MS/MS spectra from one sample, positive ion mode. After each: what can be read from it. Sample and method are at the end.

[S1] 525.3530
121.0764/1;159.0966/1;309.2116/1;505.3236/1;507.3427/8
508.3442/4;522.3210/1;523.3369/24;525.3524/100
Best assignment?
Mass differences fit H2O to 507.3427. Low-mass fragments fit 121.0764 C7H9N2+. No confident formula. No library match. Retention 5.3 min.

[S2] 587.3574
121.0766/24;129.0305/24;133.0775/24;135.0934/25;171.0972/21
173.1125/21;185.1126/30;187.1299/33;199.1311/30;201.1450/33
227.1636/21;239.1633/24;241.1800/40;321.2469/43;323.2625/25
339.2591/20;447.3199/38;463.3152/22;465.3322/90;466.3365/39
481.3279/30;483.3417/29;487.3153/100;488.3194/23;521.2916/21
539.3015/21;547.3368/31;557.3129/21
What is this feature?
No confident formula. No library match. Retention 5.3 min.

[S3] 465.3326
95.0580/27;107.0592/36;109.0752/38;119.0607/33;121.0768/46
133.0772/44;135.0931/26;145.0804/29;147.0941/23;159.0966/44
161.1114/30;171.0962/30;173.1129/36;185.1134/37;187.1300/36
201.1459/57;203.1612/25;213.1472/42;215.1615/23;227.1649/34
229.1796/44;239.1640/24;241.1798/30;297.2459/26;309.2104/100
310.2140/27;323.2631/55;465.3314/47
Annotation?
Low-mass fragments fit 119.0607 C7H7N2+, 109.0752 C6H9N2+. No confident formula. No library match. Retention 5.3 min.

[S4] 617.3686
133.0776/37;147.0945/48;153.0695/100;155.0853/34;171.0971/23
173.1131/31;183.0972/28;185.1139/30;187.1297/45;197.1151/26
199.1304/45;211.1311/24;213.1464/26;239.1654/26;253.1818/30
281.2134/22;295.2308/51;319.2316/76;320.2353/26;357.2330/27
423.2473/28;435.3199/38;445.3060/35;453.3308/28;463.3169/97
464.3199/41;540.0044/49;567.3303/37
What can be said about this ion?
Low-mass fragments fit 155.0853 C12H11+. No confident formula. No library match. Retention 4.5 min.

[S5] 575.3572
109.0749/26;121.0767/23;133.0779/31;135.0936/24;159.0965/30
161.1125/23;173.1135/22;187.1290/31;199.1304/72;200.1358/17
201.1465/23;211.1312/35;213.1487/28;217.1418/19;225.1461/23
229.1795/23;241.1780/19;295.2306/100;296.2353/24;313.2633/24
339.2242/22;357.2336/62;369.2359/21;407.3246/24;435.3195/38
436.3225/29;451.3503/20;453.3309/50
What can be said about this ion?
No confident formula. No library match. Retention 4.8 min.

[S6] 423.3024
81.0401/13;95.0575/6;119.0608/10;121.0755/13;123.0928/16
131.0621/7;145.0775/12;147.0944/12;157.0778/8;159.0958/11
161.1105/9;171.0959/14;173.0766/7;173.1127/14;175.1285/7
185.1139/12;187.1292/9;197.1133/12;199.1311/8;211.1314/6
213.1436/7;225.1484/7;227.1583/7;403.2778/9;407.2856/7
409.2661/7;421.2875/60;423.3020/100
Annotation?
Low-mass fragments fit 121.0755 C7H9N2+, 119.0608 C7H7N2+. No confident formula. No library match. Retention 4.6 min.

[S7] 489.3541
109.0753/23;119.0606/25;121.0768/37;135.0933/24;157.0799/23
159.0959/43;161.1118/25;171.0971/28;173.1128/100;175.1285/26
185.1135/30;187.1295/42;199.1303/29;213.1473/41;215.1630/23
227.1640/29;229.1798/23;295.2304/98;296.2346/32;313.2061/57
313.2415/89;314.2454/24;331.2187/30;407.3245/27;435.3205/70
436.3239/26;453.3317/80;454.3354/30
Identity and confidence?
Mass differences fit 2 H2O to 453.3317, 3 H2O to 435.3205. Low-mass fragments fit 119.0606 C7H7N2+, 109.0753 C6H9N2+. No confident formula. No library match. Retention 4.5 min.

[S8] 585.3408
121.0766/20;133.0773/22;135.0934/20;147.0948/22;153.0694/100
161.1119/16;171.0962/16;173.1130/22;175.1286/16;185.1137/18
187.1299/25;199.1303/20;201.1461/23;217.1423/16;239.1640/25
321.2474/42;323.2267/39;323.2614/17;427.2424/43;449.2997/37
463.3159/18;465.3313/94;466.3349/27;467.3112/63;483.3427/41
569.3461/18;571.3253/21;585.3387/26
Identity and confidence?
No confident formula. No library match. Retention 4.5 min.

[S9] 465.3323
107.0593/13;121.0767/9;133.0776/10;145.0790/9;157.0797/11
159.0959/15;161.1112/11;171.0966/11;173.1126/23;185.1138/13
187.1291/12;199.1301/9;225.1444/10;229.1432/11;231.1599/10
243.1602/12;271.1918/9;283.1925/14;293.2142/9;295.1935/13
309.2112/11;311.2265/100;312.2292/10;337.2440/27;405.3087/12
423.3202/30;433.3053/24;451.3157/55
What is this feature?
Mass differences fit CH4O to 433.3053, C2H2O to 423.3202, C2H4O2 to 405.3087. No confident formula. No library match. Retention 4.6 min.

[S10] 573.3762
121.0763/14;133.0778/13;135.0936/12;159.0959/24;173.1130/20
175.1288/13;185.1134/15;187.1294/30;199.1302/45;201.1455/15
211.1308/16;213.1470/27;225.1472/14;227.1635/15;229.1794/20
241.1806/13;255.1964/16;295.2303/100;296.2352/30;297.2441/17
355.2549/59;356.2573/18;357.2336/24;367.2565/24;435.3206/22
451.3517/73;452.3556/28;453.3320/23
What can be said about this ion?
Low-mass fragments fit 121.0763 C7H9N2+. No confident formula. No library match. Retention 4.7 min.

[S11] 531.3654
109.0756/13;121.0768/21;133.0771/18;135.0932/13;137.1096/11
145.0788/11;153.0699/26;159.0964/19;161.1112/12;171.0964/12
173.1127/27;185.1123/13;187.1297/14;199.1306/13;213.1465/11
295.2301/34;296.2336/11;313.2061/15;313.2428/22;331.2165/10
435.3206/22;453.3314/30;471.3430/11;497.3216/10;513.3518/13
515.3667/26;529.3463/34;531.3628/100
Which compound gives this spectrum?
Mass differences fit H2O to 513.3518, C2H4O2 to 471.3430. Low-mass fragments fit 109.0756 C6H9N2+. No confident formula. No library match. Retention 4.4 min.

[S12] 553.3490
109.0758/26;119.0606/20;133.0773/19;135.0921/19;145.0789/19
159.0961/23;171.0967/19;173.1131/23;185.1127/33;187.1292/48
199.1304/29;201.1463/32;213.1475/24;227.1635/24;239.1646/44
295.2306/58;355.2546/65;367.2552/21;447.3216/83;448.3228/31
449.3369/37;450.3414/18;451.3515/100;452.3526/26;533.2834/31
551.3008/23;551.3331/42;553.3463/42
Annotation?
Low-mass fragments fit 135.0921 C8H11N2+, 119.0606 C7H7N2+, 109.0758 C6H9N2+. No confident formula. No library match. Retention 5.3 min.

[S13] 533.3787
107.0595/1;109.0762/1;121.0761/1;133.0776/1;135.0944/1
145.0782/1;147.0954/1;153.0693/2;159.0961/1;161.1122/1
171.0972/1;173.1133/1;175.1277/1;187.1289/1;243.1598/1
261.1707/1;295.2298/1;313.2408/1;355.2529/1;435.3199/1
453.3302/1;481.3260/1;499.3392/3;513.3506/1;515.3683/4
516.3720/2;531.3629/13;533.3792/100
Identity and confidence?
Mass differences fit H2O to 515.3683. Low-mass fragments fit 121.0761 C7H9N2+, 109.0762 C6H9N2+. No confident formula. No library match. Retention 4.7 min.

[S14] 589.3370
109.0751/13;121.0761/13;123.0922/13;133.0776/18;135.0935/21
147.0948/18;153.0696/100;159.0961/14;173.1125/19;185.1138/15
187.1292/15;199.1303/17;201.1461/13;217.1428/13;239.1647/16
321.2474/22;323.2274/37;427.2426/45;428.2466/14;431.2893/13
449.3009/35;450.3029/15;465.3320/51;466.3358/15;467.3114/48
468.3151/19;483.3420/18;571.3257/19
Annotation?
Mass differences fit H2O to 571.3257. Low-mass fragments fit 123.0922 C7H11N2+, 121.0761 C7H9N2+. No confident formula. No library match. Retention 4.5 min.

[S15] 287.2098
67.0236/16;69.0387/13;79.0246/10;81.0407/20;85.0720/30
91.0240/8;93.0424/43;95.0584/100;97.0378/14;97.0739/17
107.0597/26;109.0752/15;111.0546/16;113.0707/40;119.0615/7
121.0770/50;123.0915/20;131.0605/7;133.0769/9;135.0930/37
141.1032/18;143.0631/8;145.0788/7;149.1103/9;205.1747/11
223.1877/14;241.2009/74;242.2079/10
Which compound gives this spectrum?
Low-mass fragments fit 123.0915 C7H11N2+, 113.0707 C5H9N2O+, 111.0546 C5H7N2O+, 109.0752 C6H9N2+, 107.0597 C6H7N2+. No confident formula. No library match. Retention 4.6 min.

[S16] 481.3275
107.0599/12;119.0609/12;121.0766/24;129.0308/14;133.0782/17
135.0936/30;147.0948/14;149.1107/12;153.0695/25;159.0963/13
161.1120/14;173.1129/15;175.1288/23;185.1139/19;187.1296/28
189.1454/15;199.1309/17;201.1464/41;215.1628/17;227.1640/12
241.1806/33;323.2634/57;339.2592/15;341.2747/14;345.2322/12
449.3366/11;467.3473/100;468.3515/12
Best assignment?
Low-mass fragments fit 119.0609 C7H7N2+, 107.0599 C6H7N2+. No confident formula. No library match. Retention 5.2 min.

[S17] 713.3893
551.3326/100 = C32H48NaO6+ (C6H10O5 lost);552.3356/35;553.3394/8;713.3891/85 = C38H58NaO11+ (precursor)
What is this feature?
Tentative composition C38H58NaO11+. Retention 4.6 min.

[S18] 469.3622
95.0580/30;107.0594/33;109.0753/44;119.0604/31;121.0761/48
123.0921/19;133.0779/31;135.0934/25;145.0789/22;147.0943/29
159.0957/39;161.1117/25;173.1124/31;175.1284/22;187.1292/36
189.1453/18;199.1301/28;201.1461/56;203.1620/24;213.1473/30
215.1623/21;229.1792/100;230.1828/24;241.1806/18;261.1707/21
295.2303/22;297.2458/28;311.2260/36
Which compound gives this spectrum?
Low-mass fragments fit 123.0921 C7H11N2+, 121.0761 C7H9N2+, 119.0604 C7H7N2+, 109.0753 C6H9N2+. No confident formula. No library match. Retention 4.9 min.

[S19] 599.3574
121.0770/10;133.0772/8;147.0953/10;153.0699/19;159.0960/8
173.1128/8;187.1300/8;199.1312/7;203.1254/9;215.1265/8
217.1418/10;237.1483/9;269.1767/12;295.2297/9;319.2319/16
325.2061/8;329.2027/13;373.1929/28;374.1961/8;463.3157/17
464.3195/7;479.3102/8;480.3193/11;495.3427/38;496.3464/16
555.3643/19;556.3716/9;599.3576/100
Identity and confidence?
Mass differences fit CO2 to 555.3643. No confident formula. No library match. Retention 4.5 min.

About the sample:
Organism or sample type: Rhodofomes cajanderi
Instrument: impact HD
Material: mushroom fruiting body tissue
Setting: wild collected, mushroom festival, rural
Extract: methanol
Project: Mount Pisgah Mushrooms 2019 Samples
Keywords: Mushrooms, Mount Pisgah
Accession: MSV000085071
